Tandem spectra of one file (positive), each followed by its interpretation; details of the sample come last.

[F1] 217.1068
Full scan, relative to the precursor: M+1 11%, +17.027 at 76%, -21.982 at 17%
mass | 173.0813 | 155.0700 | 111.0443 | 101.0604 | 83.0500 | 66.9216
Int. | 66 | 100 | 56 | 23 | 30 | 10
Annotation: [M+H]+ of C10H16O5; best candidate, uncertain: Lactone G (AA-DEG), O=C1CCCCC(=O)OCCOCCO1. A better scan would help confirm this. Confidence 0.63. Retention time: 21.9 min. Collision energy 35.
Structure candidates, most likely first: Lactone G (AA-DEG), O=C1CCCCC(=O)OCCOCCO1 as [M+H]+ 0.63 | bis(2-hydroxyethyl) hexanedioate, O=C(CCCCC(=O)OCCO)OCCO as [M+H-H2O]+ 0.06 | 6-[2-(2-hydroxyethoxy)ethoxy]-6-oxohexanoic acid, O=C(O)CCCCC(=O)OCCOCCO as [M+H-H2O]+ 0.05 | not listed 0.26
Peak assignments: 173.0813: C8H13O4+ loss of C2H4O | 155.0700: C8H11O3+ loss of C2H6O2 | 111.0443: C6H7O2+ | 101.0604: C5H9O2+ | 83.0500: C5H7O+

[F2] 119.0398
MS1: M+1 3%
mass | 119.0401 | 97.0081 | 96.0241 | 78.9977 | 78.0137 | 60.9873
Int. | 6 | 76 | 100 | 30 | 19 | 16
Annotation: Reads as aluminium adduct ion (AlC2H8N2O2+). A better scan would help confirm this. Confidence 0.80. Retention time: 22.0 min. Collision energy 35.

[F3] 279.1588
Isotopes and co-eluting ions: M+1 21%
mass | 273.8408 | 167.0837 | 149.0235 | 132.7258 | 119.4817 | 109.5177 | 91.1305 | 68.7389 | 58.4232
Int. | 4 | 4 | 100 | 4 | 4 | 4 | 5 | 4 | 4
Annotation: Likely formula C16H22O4 ([M+H]+, ion C16H23O4+). Likely class: Benzene and substituted derivatives. Confidence 0.71. Retention time: 22.0 min. Collision energy 35.
Structure candidates for C16H22O4 [M+H]+, most likely first: Dibutyl phthalate, CCCCOC(=O)c1ccccc1C(=O)OCCCC 0.30 | Diisobutyl phthalate, CC(C)COC(=O)c1ccccc1C(=O)OCC(C)C 0.07 | Octyl hydrogen phthalate, CCCCCCCCOC(=O)c1ccccc1C(=O)O 0.05 | not listed 0.58
Peak assignments: 149.0235: C8H5O3+

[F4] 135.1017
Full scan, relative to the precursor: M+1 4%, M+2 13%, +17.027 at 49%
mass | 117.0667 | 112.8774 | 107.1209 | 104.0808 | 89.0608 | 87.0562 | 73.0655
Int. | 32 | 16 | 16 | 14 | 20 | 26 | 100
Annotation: [M+H]+ of C6H14O3; a weak lead is 2-(2-Ethoxyethoxy)ethanol, CCOCCOCCO or something close to it. Likely class: Organooxygen compounds. Confidence 0.51. Retention time: 22.1 min. Collision energy 35.
Structure candidates for C6H14O3 [M+H]+, most likely first: 2-(2-Ethoxyethoxy)ethanol, CCOCCOCCO 0.46 | not listed 0.54
Peak assignments: 89.0608: C4H9O2+ loss of C2H6O | 73.0655: C4H9O+ loss of C2H6O2

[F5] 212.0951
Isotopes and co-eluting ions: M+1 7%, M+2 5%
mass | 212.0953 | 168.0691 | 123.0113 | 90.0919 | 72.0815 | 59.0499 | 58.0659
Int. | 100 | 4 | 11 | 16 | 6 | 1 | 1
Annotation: The ion is C7H18NO4S+. Likely class: Organic sulfonic acids and derivatives. Confidence 1.00. Retention time: 22.1 min. Collision energy 35.
Structure candidates for C7H17NO4S [M+H]+, most likely first: C[N+](C)(CCO)CCCS(=O)(=O)[O-] 0.30 | not listed 0.70
Peak assignments: 212.0953: C7H18NO4S+ (precursor) | 168.0691: C5H14NO3S+ loss of C2H4O | 123.0113: C3H7O3S+ loss of C4H11NO | 90.0919: C4H12NO+ | 72.0815: C4H10N+ | 59.0499: C3H7O+

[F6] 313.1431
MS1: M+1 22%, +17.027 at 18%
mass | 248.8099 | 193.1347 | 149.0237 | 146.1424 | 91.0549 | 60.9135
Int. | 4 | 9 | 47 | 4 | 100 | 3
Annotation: Likely Benzyl butyl phthalate, CCCCOC(=O)c1ccccc1C(=O)OCc1ccccc1 or a close isomer (C19H20O4, [M+H]+). Likely class: Benzene and substituted derivatives. Confidence 0.86. Retention time: 22.1 min. Collision energy 35.
Structure candidates for C19H20O4 [M+H]+, most likely first: Benzyl butyl phthalate, CCCCOC(=O)c1ccccc1C(=O)OCc1ccccc1 0.86 | not listed 0.14
Peak assignments: 149.0237: C8H5O3+ | 91.0549: C7H7+

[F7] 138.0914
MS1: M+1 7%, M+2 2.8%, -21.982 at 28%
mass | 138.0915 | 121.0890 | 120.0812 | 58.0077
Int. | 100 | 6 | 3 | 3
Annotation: Likely formula C8H11NO ([M+H]+, ion C8H12NO+). Confidence 0.73. Retention time: 22.1 min. Collision energy 35.
Structure candidates for C8H11NO [M+H]+, most likely first: N-(2-ethenylcyclohex-2-en-1-ylidene)hydroxylamine, C=CC1=CCCCC1=NO 0.26 | N-(2,6-dimethylphenyl)hydroxylamine, Cc1cccc(C)c1NO 0.05 | not listed 0.69
Peak assignments: 138.0915: C8H12NO+ (precursor) | 120.0812: C8H10N+ loss of H2O

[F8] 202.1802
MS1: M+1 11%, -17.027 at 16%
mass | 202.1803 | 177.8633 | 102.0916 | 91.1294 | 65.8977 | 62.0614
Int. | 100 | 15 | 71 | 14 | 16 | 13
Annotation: Likely 4-Hydroxy-1-(2-hydroxyethyl)-2,2,6,6-tetramethylpiperidine, CC1(C)CC(O)CC(C)(C)N1CCO (C11H23NO2, [M+H]+). Confidence 0.78. Retention time: 22.1 min. Collision energy 35.
Structure candidates for C11H23NO2 [M+H]+, most likely first: 4-Hydroxy-1-(2-hydroxyethyl)-2,2,6,6-tetramethylpiperidine, CC1(C)CC(O)CC(C)(C)N1CCO 0.78 | not listed 0.22
Peak assignments: 202.1803: C11H24NO2+ (precursor) | 102.0916: C5H12NO+ | 62.0614: C2H8NO+

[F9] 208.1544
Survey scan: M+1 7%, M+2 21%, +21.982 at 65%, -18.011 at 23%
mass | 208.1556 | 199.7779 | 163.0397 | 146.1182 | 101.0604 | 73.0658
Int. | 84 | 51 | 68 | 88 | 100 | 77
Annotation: Ion formula probably C9H22NO4+. Another ion of the same compound would help confirm this. Confidence 0.89. Retention time: 22.1 min. Collision energy 35.
Peak assignments: 208.1556: C9H22NO4+ (precursor) | 101.0604: C5H9O2+ | 73.0658: C4H9O+

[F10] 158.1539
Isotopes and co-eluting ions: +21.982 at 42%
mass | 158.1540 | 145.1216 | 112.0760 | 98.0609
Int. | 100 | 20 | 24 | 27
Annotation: Ion formula probably C9H20NO+. Retention time: 22.2 min. Collision energy 35.

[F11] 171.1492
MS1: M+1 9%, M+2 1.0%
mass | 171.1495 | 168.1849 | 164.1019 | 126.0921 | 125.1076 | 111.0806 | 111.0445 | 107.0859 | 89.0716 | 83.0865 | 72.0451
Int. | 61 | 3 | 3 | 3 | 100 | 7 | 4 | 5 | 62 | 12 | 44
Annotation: Likely formula C9H18N2O ([M+H]+, ion C9H19N2O+). Confidence 0.79. Retention time: 22.3 min. Collision energy 35.
Peak assignments: 171.1495: C9H19N2O+ (precursor) | 125.1076: C7H13N2+ loss of C2H6O | 111.0806: C7H11O+ loss of C2H8N2 | 107.0859: C8H11+ loss of CH8N2O | 89.0716: C3H9N2O+ loss of C6H10 | 83.0865: C6H11+ loss of C3H8N2O | 72.0451: C3H6NO+ loss of C6H13N

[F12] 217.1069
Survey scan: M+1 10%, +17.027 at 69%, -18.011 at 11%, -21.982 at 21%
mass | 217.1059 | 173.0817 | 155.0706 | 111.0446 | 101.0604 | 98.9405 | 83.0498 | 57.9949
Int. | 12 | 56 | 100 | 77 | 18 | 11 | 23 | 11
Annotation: Ion formula probably C10H17O5+. This spectrum alone may not be enough to confirm it. Confidence 0.68. Retention time: 22.3 min. Collision energy 35.
Structure candidates, most likely first: Lactone G (AA-DEG), O=C1CCCCC(=O)OCCOCCO1 as [M+H]+ 0.27 | bis(2-hydroxyethyl) hexanedioate, O=C(CCCCC(=O)OCCO)OCCO as [M+H-H2O]+ 0.11 | not listed 0.62
Peak assignments: 217.1059: C10H17O5+ (precursor) | 173.0817: C8H13O4+ loss of C2H4O | 155.0706: C8H11O3+ loss of C2H6O2 | 111.0446: C6H7O2+ | 101.0604: C5H9O2+ | 83.0498: C5H7O+

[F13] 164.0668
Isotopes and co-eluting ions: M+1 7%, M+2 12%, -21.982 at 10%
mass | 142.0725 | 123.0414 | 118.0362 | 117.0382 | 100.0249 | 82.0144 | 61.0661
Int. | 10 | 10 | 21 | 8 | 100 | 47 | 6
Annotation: Reads as magnesium adduct ion (MgC6H10N3O+). Confidence 0.56. Retention time: 22.3 min. Collision energy 35.

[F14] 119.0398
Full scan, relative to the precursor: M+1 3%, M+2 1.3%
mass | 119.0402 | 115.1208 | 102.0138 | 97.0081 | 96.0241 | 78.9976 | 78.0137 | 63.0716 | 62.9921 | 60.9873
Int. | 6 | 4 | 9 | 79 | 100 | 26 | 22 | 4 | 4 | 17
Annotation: Reads as aluminium adduct ion (AlC2H8N2O2+). Confidence 0.83. Retention time: 22.4 min. Collision energy 35.

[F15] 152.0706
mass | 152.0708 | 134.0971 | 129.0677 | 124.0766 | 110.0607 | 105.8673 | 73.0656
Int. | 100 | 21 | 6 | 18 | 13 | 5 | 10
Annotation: The ion is C8H10NO2+. The spectrum may be mixed. Retention time: 22.4 min. Collision energy 35.

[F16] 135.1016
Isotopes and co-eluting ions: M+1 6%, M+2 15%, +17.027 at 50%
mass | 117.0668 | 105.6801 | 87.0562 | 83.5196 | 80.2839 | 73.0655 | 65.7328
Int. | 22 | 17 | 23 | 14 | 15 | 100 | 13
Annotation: [M+H]+ of C6H14O3; a weak lead is 2-(2-Ethoxyethoxy)ethanol, CCOCCOCCO or something close to it. Some main peaks are unassigned, so the spectrum may be mixed. Retention time: 22.4 min. Collision energy 35.

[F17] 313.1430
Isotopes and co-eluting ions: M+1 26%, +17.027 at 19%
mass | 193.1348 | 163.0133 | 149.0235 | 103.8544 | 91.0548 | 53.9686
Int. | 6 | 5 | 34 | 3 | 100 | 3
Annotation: Likely Benzyl butyl phthalate, CCCCOC(=O)c1ccccc1C(=O)OCc1ccccc1 or a close isomer (C19H20O4, [M+H]+). Likely class: Benzene and substituted derivatives. Confidence 0.86. Retention time: 22.5 min. Collision energy 35.
Structure candidates for C19H20O4 [M+H]+, most likely first: Benzyl butyl phthalate, CCCCOC(=O)c1ccccc1C(=O)OCc1ccccc1 0.86 | not listed 0.14
Peak assignments: 149.0235: C8H5O3+ | 91.0548: C7H7+

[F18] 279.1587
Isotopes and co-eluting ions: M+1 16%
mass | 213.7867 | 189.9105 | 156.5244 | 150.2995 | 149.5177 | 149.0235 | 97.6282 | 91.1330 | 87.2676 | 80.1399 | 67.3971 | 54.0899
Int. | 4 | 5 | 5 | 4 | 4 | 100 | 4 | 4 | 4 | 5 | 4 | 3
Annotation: The ion is C16H23O4+. Likely class: Benzene and substituted derivatives. Confidence 0.92. Retention time: 22.5 min. Collision energy 35.
Structure candidates for C16H22O4 [M+H]+, most likely first: Dibutyl phthalate, CCCCOC(=O)c1ccccc1C(=O)OCCCC 0.30 | Diisobutyl phthalate, CC(C)COC(=O)c1ccccc1C(=O)OCC(C)C 0.07 | Octyl hydrogen phthalate, CCCCCCCCOC(=O)c1ccccc1C(=O)O 0.05 | not listed 0.58
Peak assignments: 149.0235: C8H5O3+

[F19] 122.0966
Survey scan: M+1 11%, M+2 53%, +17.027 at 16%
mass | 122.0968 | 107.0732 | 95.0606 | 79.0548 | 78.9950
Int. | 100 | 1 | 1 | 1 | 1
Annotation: Likely formula C8H11N ([M+H]+, ion C8H12N+). Confidence 0.78. Retention time: 22.6 min. Collision energy 35.
Structure candidates for C8H11N [M+H]+, most likely first: N,N-Dimethylaniline, CN(C)c1ccccc1 0.30 | 3,5-Xylidine, Cc1cc(C)cc(N)c1 0.12 | 2,4,6-Trimethylpyridine, Cc1cc(C)nc(C)c1 0.11 | 3,4-Dimethylaniline, Cc1ccc(N)cc1C 0.06 | not listed 0.41
Peak assignments: 122.0968: C8H12N+ (precursor) | 79.0548: C6H7+ loss of C2H5N

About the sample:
Organism or sample type: Mus musculus
MS platform: Thermo Q Exactive Orbitrap
Study design: Primary NK cells from human blood and mouse spleen were profiled by metabolomics either freshly isolated or after 3 days of IL-2/IL-15 culture. The design compares naive and cytokine-activated NK cells.
Sample: material: primary NK cells from spleen; treatment: IL-2 and IL-15 stimulation
Data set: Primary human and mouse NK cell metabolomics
